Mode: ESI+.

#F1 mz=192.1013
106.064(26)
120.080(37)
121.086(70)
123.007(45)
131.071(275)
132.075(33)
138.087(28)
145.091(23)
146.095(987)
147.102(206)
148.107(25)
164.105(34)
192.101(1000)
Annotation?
Tentative composition C11H14NO2+. Confidence 0.83. RT 32 s.
Peak formulas, by exact mass: 146.095: C10H12N+ (CH2O2 lost); 192.101: C11H14NO2+ precursor

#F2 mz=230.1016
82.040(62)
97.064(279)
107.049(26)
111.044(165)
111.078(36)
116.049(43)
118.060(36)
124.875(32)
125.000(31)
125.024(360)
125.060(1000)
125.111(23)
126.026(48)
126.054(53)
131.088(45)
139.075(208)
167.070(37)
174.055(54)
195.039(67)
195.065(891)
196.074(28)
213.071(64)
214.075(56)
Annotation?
[M+NH4]+ of C10H12O5, probably 3-(4-methoxy-6-oxopyran-2-yl)butanoic acid, COc1cc(C(C)CC(=O)O)oc(=O)c1. Class: Pyrans. Confidence 0.81. RT 129 s.
Chance of each structure for C10H12O5 [M+NH4]+: 3-(4-methoxy-6-oxopyran-2-yl)butanoic acid, COc1cc(C(C)CC(=O)O)oc(=O)c1 81%; 3-(4-hydroxy-6-oxopyran-2-yl)pentanoic acid, CCC(CC(=O)O)c1cc(O)cc(=O)o1 9%; none of these 10%
Peak formulas, by exact mass: 97.064: C6H9O+; 111.044: C6H7O2+; 125.024: C6H5O3+; 125.060: C7H9O2+; 139.075: C8H11O2+ (C2H5NO3 lost); 195.065: C10H11O4+ (H2O + NH3 lost)

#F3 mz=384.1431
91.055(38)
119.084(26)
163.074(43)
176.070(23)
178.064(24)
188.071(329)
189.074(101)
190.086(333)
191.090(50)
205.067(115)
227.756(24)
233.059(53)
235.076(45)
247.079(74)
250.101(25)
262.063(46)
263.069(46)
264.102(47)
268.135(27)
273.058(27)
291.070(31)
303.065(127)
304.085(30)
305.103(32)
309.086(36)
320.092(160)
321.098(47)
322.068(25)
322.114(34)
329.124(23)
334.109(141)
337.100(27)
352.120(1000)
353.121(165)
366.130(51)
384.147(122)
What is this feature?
[M+H]+ of C21H21NO6; best candidate, uncertain: Rhoeadine, COC1OC2c3cc4c(cc3CCN(C)C2c2ccc3c(c21)OCO3)OCO4. Class: Amaryllidaceae alkaloids. Confidence 0.61. RT 142 s.
Chance of each structure for C21H21NO6 [M+H]+: Rhoeadine, COC1OC2c3cc4c(cc3CCN(C)C2c2ccc3c(c21)OCO3)OCO4 61%; COC1OC(C2c3cc4c(cc3CCN2C)OCO4)c2ccc3c(c21)OCO3 19%; none of these 20%
Peak formulas, by exact mass: 163.074: C10H11O2+; 188.071: C11H10NO2+; 190.086: C11H12NO2+; 205.067: C15H9O+; 233.059: C16H9O2+; 235.076: C16H11O2+; 263.069: C17H11O3+; 264.102: C17H14NO2+; 303.065: C19H11O4+ (C2H11NO2 lost); 320.092: C19H14NO4+ (C2H8O2 lost); 334.109: C20H16NO4+ (CH6O2 lost); 352.120: C20H18NO5+ (CH4O lost); 366.130: C21H20NO5+ (H2O lost); 384.147: C21H22NO6+ precursor

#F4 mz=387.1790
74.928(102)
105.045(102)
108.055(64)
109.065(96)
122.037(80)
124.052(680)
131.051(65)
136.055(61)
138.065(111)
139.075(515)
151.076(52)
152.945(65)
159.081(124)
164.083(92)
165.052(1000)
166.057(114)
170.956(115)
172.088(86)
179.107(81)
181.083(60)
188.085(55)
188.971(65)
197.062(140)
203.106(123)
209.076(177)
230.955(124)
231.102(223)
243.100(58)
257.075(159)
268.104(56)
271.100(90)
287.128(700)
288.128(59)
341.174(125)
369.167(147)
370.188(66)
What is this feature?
Likely formula C22H26O6 ([M+H]+, ion C22H27O6+). A better scan would help confirm this. Confidence 0.83. RT 175 s.
Chance of each structure for C22H26O6 [M+H]+: COc1cc(OC)c2c(c1CC(O)C(C)(C)O)OC(c1ccccc1)CC2=O 35%; none of these 65%
Peak formulas, by exact mass: 109.065: C7H9O+; 139.075: C8H11O2+; 151.076: C9H11O2+; 159.081: C11H11O+; 179.107: C11H15O2+; 197.062: C13H9O2+; 203.106: C13H15O2+; 231.102: C14H15O3+; 243.100: C15H15O3+; 287.128: C17H19O4+; 341.174: C21H25O4+ (CH2O2 lost); 369.167: C22H25O5+ (H2O lost)

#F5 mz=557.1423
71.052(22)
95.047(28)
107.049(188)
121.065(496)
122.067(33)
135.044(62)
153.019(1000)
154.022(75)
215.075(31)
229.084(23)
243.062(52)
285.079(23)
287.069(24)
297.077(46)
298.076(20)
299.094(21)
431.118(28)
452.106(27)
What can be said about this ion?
[M+H]+ of C31H24O10, probably Sikokianin C, COc1ccc(C2Oc3cc(O)cc(O)c3C(=O)C2C2C(=O)c3c(O)cc(O)cc3OC2c2ccc(O)cc2)cc1. Confidence 0.78. RT 182 s.
Chance of each structure for C31H24O10 [M+H]+: Sikokianin C, COc1ccc(C2Oc3cc(O)cc(O)c3C(=O)C2C2C(=O)c3c(O)cc(O)cc3OC2c2ccc(O)cc2)cc1 78%; none of these 22%
Peak formulas, by exact mass: 107.049: C7H7O+; 121.065: C8H9O+; 135.044: C8H7O2+; 153.019: C7H5O4+; 297.077: C17H13O5+

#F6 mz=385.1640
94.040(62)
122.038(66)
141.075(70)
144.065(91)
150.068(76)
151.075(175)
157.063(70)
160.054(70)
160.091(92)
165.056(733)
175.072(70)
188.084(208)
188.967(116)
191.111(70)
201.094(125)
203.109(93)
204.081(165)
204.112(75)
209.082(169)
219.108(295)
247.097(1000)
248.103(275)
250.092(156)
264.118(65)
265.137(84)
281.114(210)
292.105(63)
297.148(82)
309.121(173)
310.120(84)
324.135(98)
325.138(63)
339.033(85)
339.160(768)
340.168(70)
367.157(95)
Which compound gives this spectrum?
Tentative composition C22H25O6+. Confidence 0.58. RT 185 s.
Peak formulas, by exact mass: 151.075: C9H11O2+; 165.056: C9H9O3+; 209.082: C11H13O4+; 247.097: C14H15O4+; 281.114: C18H17O3+; 297.148: C19H21O3+ (C3H4O3 lost); 339.160: C21H23O4+ (CH2O2 lost); 367.157: C22H23O5+ (H2O lost)

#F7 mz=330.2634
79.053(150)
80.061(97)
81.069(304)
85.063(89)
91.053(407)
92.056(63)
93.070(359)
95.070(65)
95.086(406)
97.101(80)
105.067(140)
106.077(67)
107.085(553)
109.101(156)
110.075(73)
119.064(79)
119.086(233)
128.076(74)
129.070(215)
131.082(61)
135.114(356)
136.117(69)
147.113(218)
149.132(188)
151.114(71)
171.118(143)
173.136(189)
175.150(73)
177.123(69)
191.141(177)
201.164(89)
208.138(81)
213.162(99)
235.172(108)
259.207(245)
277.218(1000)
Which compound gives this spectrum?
Likely formula C18H32O4 ([M+NH4]+, ion C18H36NO4+). Class: Fatty Acyls. Confidence 0.85. RT 199 s.
Peak formulas, by exact mass: 79.053: C6H7+; 81.069: C6H9+; 85.063: C5H9O+; 91.053: C7H7+; 93.070: C7H9+; 95.086: C7H11+; 97.101: C7H13+; 107.085: C8H11+; 109.101: C8H13+; 119.086: C9H11+; 129.070: C10H9+; 149.132: C11H17+; 171.118: C13H15+; 175.150: C13H19+; 201.164: C15H21+; 213.162: C16H21+; 235.172: C15H23O2+ (C3H13NO2 lost); 259.207: C18H27O+ (H9NO3 lost); 277.218: C18H29O2+ (2 H2O + NH3 lost)

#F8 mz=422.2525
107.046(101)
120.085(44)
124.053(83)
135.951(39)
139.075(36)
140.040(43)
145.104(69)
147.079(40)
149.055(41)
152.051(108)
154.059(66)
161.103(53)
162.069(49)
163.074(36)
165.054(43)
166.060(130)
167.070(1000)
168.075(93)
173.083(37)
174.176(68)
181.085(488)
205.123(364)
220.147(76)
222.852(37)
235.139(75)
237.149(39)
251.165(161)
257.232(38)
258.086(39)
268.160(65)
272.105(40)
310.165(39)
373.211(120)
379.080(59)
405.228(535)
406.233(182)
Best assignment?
Tentative composition C23H36NO6+. Confidence 0.54. RT 228 s.
Peak formulas, by exact mass: 147.079: C10H11O+; 152.051: C11H6N+; 165.054: C9H9O3+; 167.070: C9H11O3+; 181.085: C10H13O3+; 205.123: C13H17O2+; 251.165: C15H23O3+; 405.228: C23H33O6+ (NH3 lost)

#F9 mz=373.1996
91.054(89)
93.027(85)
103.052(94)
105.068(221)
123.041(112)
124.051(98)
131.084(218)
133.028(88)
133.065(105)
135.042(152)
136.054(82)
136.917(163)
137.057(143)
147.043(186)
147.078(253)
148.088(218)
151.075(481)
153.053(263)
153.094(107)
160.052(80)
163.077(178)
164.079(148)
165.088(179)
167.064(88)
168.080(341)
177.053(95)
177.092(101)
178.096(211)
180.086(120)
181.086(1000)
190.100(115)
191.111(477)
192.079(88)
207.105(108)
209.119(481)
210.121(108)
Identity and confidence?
Likely formula C22H28O5 ([M+H]+, ion C22H29O5+). Confidence 0.80. RT 231 s.
Chance of each structure for C22H28O5 [M+H]+: C=CCc1ccc(OC(C)Cc2cc(OC)c(OC)c(OC)c2)c(OC)c1 16%; none of these 84%
Peak formulas, by exact mass: 91.054: C7H7+; 105.068: C8H9+; 131.084: C10H11+; 133.028: C8H5O2+; 133.065: C9H9O+; 147.043: C9H7O2+; 151.075: C9H11O2+; 153.053: C8H9O3+; 163.077: C10H11O2+; 177.053: C10H9O3+; 177.092: C11H13O2+; 181.086: C10H13O3+; 209.119: C12H17O3+

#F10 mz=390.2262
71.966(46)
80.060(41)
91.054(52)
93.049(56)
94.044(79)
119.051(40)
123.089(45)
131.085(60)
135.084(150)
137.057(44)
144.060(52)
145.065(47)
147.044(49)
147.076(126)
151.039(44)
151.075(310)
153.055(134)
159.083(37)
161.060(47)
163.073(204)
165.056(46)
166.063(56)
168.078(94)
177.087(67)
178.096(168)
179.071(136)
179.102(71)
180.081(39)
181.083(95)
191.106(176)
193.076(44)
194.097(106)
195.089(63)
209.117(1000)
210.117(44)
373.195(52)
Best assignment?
Tentatively C=CCc1ccc(OC(C)Cc2cc(OC)c(OC)c(OC)c2)c(OC)c1 or a related isomer (C22H28O5, [M+NH4]+). Confidence 0.61. RT 232 s.
Chance of each structure for C22H28O5 [M+NH4]+: C=CCc1ccc(OC(C)Cc2cc(OC)c(OC)c(OC)c2)c(OC)c1 37%; CC=Cc1ccc(OC(C)Cc2cc(OC)c(OC)c(OC)c2)c(OC)c1 (in silico) 6%; none of these 57%
Peak formulas, by exact mass: 91.054: C7H7+; 131.085: C10H11+; 145.065: C10H9O+; 147.044: C9H7O2+; 151.039: C8H7O3+; 151.075: C9H11O2+; 153.055: C8H9O3+; 161.060: C10H9O2+; 163.073: C10H11O2+; 165.056: C9H9O3+; 179.071: C10H11O3+; 191.106: C12H15O2+; 194.097: C14H12N+; 209.117: C12H17O3+

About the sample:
Acquired on: Maxis II HD Bruker q-TOF
Material: pyridine-3-carboxylic acid
Run type: standard
Data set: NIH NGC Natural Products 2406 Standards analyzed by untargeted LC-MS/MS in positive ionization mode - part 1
